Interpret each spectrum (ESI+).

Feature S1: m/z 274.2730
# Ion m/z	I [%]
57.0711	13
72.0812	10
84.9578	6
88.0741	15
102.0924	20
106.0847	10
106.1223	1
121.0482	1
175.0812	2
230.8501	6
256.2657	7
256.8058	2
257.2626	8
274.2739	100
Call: Ion formula C16H36NO2+; adduct and structure open. This scan alone may not settle the call.

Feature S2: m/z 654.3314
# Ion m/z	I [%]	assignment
581.2415	32	C29H43O8P2+ (C4H11N lost)
582.2427	2
637.3042	100	C33H51O8P2+ (NH3 lost)
638.3065	23
Call: Ion formula probably C33H54NO8P2+. This spectrum alone may not be enough to confirm it. (p = 0.57).
Structure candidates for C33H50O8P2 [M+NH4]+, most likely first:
CC(C)(C)c1ccc(OP2(=O)OCC3(CO2)COP(=O)(Oc2ccc(C(C)(C)C)cc2C(C)(C)C)OC3)c(C(C)(C)C)c1 30%
none of these 70%

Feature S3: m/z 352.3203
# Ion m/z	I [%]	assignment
43.0183	30	C2H3O+
45.0439	37
57.0695	36	C4H9+
67.0552	79	C5H7+
69.0699	71	C5H9+
81.0684	66
82.0742	29
83.0862	100	C6H11+
95.0851	92	C7H11+
105.0677	23
109.1022	37
123.1174	39	C9H15+
133.0980	49
142.1578	24	C9H20N+
149.1305	41
155.1094	43
167.1431	39	C11H19O+
177.1663	26
179.1782	27	C13H23+
191.1389	32
334.2690	23
335.2920	73	C22H39O2+ (NH3 lost)
Call: Ion formula probably C22H42NO2+. (p = 0.85).

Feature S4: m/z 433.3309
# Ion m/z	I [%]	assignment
43.0549	15	C3H7+
57.0707	85	C4H9+
58.0740	3
71.0860	100	C5H11+
85.1015	64	C6H13+
86.1060	3
95.0827	2
129.0855	3
149.0229	46	C8H5O3+
150.0268	3
167.0327	4	C8H7O4+
Call: C27H45O4+; most likely C27H44O4 as [M+H]+. No structure assigned. Likely class: Benzene and substituted derivatives. (p = 0.91).
Structure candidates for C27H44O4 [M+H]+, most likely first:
CC(C)CCCCCCCOC(=O)c1ccccc1C(=O)OCCCCCCC(C)C 14%
2-O-decyl 1-O-nonyl benzene-1,2-dicarboxylate, CCCCCCCCCCOC(=O)c1ccccc1C(=O)OCCCCCCCCC 9%
none of these 77%

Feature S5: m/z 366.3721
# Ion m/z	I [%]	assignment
45.0437	33
55.0540	34	C4H7+
57.0700	100	C4H9+
69.0699	49	C5H9+
71.0852	46	C5H11+
81.0682	70
83.0839	51
85.1003	49	C6H13+
86.0589	39	C4H8NO+
86.1030	39
95.0859	42	C7H11+
97.1006	70	C7H13+
99.0793	51	C6H11O+
100.0771	32
111.0793	54	C7H11O+
111.1161	38	C8H15+
121.1003	50	C9H13+
125.0957	71	C8H13O+
135.1160	45	C10H15+
156.1352	57
239.2367	50	C16H31O+
331.3316	62
Call: Probably FA 24:1 amide, C24H47NO, as [M+H]+. (p = 0.72).

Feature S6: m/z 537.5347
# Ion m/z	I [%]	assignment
44.0504	4
45.0453	7
148.0670	4
267.1014	2
281.0576	7
281.2947	58	C18H37N2+
282.0557	3
282.2786	84	C18H36NO+
283.0448	4
283.2809	4
299.3051	100	C18H39N2O+
300.3079	10
340.9943	2
416.0275	2
519.5214	4	C34H67N2O+ (H2O lost)
521.4826	2
537.5343	45	C34H69N2O2+ (precursor)
Call: Tentatively N-[2-(hexadecanoylamino)ethyl]hexadecanamide, CCCCCCCCCCCCCCCC(=O)NCCNC(=O)CCCCCCCCCCCCCCC or a related isomer (C34H68N2O2, [M+H]+). Likely class: Fatty Acyls. (p = 0.65).
Structure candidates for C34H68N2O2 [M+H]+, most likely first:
N-[2-(hexadecanoylamino)ethyl]hexadecanamide, CCCCCCCCCCCCCCCC(=O)NCCNC(=O)CCCCCCCCCCCCCCC 65%
none of these 35%

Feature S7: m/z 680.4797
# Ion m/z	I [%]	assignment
45.0458	3
57.0700	3
100.1101	3
109.0642	2
119.0850	3
195.0977	2
340.3487	2
495.2631	4
551.3260	8	C34H48O4P+
607.3907	40	C38H56O4P+ (C4H11N lost)
608.3942	7
663.4530	100	C42H64O4P+ (NH3 lost)
664.4594	14
Call: Ion formula probably C42H67NO4P+. This spectrum alone may not be enough to confirm it. (p = 0.55).
Structure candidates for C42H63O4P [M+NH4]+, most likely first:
Tris(2,4-di-tert-butylphenyl)phosphate, CC(C)(C)c1ccc(OP(=O)(Oc2ccc(C(C)(C)C)cc2C(C)(C)C)Oc2ccc(C(C)(C)C)cc2C(C)(C)C)c(C(C)(C)C)c1 36%
none of these 64%

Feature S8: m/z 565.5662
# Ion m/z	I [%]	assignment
44.0503	4	C2H6N+
45.0456	8
58.0734	4
118.0794	4
123.0801	6	C8H11O+
124.1211	4
187.1267	8
192.1821	6
281.2939	33	C18H37N2+
282.2784	35	C18H36NO+
299.3030	33	C18H39N2O+
300.3070	14
309.3250	30	C20H41N2+
310.3084	32	C20H40NO+
311.3091	8
319.2977	4
320.3495	5
327.3346	61	C20H43N2O+
327.9477	3
328.3332	10
403.4252	5
565.5652	100	C36H73N2O2+ (precursor)
Call: Tentatively N-[2-(hexadecanoylamino)ethyl]octadecanamide, CCCCCCCCCCCCCCCCCC(=O)NCCNC(=O)CCCCCCCCCCCCCCC or a related isomer (C36H72N2O2, [M+H]+). (p = 0.70).
Structure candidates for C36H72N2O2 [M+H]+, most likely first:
N-[2-(hexadecanoylamino)ethyl]octadecanamide, CCCCCCCCCCCCCCCCCC(=O)NCCNC(=O)CCCCCCCCCCCCCCC 70%
none of these 30%

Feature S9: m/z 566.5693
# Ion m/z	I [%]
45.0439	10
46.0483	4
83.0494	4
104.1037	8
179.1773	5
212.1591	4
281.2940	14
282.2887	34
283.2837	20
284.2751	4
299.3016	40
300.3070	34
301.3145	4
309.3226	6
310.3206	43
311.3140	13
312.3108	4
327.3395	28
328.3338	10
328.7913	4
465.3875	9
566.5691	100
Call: Ion formula probably C36H73N2O2+. What was isolated is the M+1 isotope of that ion.

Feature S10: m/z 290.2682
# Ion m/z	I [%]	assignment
43.0555	11
44.0491	11	C2H6N+
56.0489	12	C3H6N+
57.0711	14
58.0644	16	C3H8N+
58.0730	15
60.0418	2
74.0603	12	C3H8NO+
85.1013	16	C6H13+
88.0754	6	C4H10NO+
88.0968	2
122.0823	2
159.0653	9
172.9589	4
219.1733	3
239.0945	3
242.2478	31	C15H32NO+ (CH4O2 lost)
272.2571	12	C16H34NO2+ (H2O lost)
288.7613	2
290.2682	100	C16H36NO3+ (precursor)
Call: C16H36NO3+; most likely C16H35NO3 as [M+H]+. No structure assigned. (p = 0.83).

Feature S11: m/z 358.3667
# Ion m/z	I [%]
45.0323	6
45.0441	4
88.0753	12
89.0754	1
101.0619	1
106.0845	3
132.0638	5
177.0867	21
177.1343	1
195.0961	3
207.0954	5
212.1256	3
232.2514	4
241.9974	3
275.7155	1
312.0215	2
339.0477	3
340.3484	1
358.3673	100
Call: Ion formula probably C22H48NO2+. This scan alone may not settle the call.

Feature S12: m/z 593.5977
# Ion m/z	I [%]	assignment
45.0445	50
55.0535	4
85.0998	4
101.0598	14	C5H9O2+
105.0676	12
117.0905	3
123.0408	14
131.1013	6
256.2552	5
302.2772	11
309.3252	93	C20H41N2+
310.3101	62	C20H40NO+
327.3364	100	C20H43N2O+
328.3403	27
345.2728	7
457.8516	5
459.4613	13
549.4799	4
550.5073	4
558.5862	3
575.5773	4
593.5975	90	C38H77N2O2+ (precursor)
Call: Tentatively CCCCCCCCCCCCCCCCCC(=O)NCCNC(=O)CCCCCCCCCCCCCCCCC or a related isomer (C38H76N2O2, [M+H]+). Likely class: Fatty Acyls. (p = 0.62).
Structure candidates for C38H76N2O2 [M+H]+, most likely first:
CCCCCCCCCCCCCCCCCC(=O)NCCNC(=O)CCCCCCCCCCCCCCCCC 62%
none of these 38%

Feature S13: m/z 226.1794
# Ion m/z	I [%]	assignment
41.0384	18	C3H5+
43.0527	15
57.0710	16
67.0537	35	C5H7+
69.0702	82	C5H9+
81.0695	100	C6H9+
83.0854	63	C6H11+
93.0684	38
97.0994	20
98.0965	20	C6H12N+
107.0828	16
110.0975	17
112.0447	33
113.0954	27	C7H13O+
121.0993	31
149.1307	12
163.1483	12	C12H19+ (CH5NO2 lost)
180.1698	21
181.2149	5
208.2066	9
208.9758	35
217.9946	12
Call: Ion formula C13H24NO2+; adduct and structure open. This scan alone may not settle the call. (p = 0.96).

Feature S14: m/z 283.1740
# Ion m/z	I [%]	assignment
45.0335	100	C2H5O+
45.0597	2
57.0714	17
71.0499	8	C4H7O+
73.0408	21
85.0635	19
89.0594	56	C4H9O2+
109.0990	13
133.0854	21	C6H13O3+
160.0809	7
177.0875	34
178.0949	12
205.1185	3
216.0194	8
225.1228	6
265.2151	12
266.1061	9
Call: [M+H]+ of C12H26O7; best candidate, uncertain: Hexaethylene glycol, OCCOCCOCCOCCOCCOCCO. This spectrum alone may not be enough to confirm it. (p = 0.51).
Structure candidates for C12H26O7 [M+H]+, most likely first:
Hexaethylene glycol, OCCOCCOCCOCCOCCOCCO 51%
none of these 49%

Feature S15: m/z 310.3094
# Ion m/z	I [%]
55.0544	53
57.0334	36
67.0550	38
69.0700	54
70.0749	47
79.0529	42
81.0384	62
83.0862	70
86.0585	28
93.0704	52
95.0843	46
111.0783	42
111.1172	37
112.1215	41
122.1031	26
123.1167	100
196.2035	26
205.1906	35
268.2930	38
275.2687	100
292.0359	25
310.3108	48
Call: Ion formula C20H40NO+; adduct and structure open.

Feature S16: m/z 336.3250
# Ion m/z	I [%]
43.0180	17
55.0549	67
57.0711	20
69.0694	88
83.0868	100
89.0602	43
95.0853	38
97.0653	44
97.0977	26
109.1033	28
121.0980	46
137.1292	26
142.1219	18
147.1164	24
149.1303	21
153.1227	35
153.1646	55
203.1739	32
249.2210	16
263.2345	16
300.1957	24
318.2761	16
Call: Ion formula probably C22H42NO+.

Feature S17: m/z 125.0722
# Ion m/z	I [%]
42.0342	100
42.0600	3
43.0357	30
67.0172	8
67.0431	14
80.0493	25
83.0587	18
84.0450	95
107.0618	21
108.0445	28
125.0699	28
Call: Neutral losses: H2O to 107.0618. Low-mass fragments fit 84.0450 C4H6NO+, 80.0493 C5H6N+, 42.0342 C2H4N+. Possible markers: 84.0450 (glutamate or glutamine fragment).

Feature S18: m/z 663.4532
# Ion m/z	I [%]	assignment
45.0454	5
72.0884	6
177.1079	13
307.1050	2
377.0659	3
431.2755	4
495.2653	48	C30H40O4P+
501.4452	10
501.4902	2
520.8412	3
551.3276	44	C34H48O4P+
552.1121	2
552.3169	15
552.4639	2
607.3863	72	C38H56O4P+ (C4H8 lost)
607.7537	2
608.3836	26
608.4714	2
615.1038	4
618.6572	5
641.1647	3
663.4556	100	C42H64O4P+ (precursor)
Call: Tentatively Tris(2,4-di-tert-butylphenyl)phosphate, CC(C)(C)c1ccc(OP(=O)(Oc2ccc(C(C)(C)C)cc2C(C)(C)C)Oc2ccc(C(C)(C)C)cc2C(C)(C)C)c(C(C)(C)C)c1 or a related isomer (C42H63O4P, [M+H]+). This scan alone may not settle the call. (p = 0.60).
Structure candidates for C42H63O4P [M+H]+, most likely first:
Tris(2,4-di-tert-butylphenyl)phosphate, CC(C)(C)c1ccc(OP(=O)(Oc2ccc(C(C)(C)C)cc2C(C)(C)C)Oc2ccc(C(C)(C)C)cc2C(C)(C)C)c(C(C)(C)C)c1 38%
CC(C)(C)c1cc(OP(=O)(Oc2ccc(C(C)(C)C)cc2C(C)(C)C)Oc2ccc(C(C)(C)C)cc2C(C)(C)C)cc(C(C)(C)C)c1 3%
none of these 59%

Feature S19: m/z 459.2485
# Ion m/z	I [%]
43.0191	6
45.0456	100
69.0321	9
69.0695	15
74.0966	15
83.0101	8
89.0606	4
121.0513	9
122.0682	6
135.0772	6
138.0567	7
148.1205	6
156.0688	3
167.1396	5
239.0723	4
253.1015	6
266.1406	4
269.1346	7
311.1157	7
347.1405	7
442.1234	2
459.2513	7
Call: Low-mass fragments fit 74.0966 C4H12N+, 69.0695 C5H9+.

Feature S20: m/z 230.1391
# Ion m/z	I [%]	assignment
42.0344	28	C2H4N+
62.0634	1
66.0336	9	C4H4N+
67.0551	4	C5H7+
74.0967	4	C4H12N+
82.0646	25	C5H8N+
83.0580	2
106.0628	5
107.0622	7
110.1054	3
120.0833	2
124.0873	50	C6H10N3+
130.1224	1
148.0849	15
149.0807	9
157.1208	4
160.0827	4
172.0853	2
174.1156	3
189.1113	9
209.1258	2
230.1397	100	C12H16N5+ (precursor)
Call: Ion formula probably C12H16N5+. This spectrum alone may not be enough to confirm it. (p = 0.79).

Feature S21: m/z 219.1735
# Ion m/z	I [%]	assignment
41.0387	21	C3H5+
57.0706	100	C4H9+
63.0469	2
69.0702	27	C5H9+
79.0526	3
99.0422	22
99.0797	21	C6H11O+
106.0870	8
119.0827	8
146.1095	23	C11H14+•
149.0757	3
161.1296	18
163.1120	4
186.1325	8
187.0967	20
187.1303	2
203.0635	5
203.1411	13
219.1726	19	C15H23O+ (precursor)
Call: C15H23O+; most likely C15H22O as [M+H]+. No structure assigned. (p = 0.74).

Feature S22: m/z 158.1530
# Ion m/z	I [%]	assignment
43.0557	9
44.0504	61	C2H6N+
46.0291	100	CH4NO+
46.0548	2
57.0701	96	C4H9+
60.0630	36
71.0484	44	C4H7O+ (C5H13N lost)
102.0914	22	C5H12NO+ (C4H8 lost)
102.1046	10
Call: Ion formula probably C9H20NO+. (p = 0.73).

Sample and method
Species: Homo sapiens
Acquired on: 6545 Q-TOF LC/MS
Project: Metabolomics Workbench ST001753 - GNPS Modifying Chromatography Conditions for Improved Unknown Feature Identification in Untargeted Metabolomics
Keywords: GNPS
Accession: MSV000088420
